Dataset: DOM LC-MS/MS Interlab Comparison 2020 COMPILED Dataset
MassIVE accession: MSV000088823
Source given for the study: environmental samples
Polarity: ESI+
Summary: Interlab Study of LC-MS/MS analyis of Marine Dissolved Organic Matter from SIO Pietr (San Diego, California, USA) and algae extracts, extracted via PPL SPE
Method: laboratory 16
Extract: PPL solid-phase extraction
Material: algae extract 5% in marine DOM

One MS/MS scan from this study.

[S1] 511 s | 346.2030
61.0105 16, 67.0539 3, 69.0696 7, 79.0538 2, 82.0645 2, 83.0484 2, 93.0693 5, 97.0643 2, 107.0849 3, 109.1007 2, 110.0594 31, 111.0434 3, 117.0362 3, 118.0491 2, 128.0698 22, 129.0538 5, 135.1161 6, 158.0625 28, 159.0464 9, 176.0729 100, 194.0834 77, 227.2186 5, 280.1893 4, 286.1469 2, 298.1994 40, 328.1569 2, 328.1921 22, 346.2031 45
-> Best ion formula, uncertain: C17H32NO4S+.
Peak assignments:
61.0105: C2H5S+
69.0696: C5H9+
93.0693: C7H9+
110.0594: C6H8NO+
128.0698: C6H10NO2+
129.0538: C6H9O3+
135.1161: C10H15+
158.0625: C7H12NOS+
159.0464: C7H11O2S+
176.0729: C7H14NO2S+
194.0834: C7H16NO3S+
298.1994: C16H28NO4+
328.1921: C17H30NO3S+
346.2031: C17H32NO4S+ (precursor)
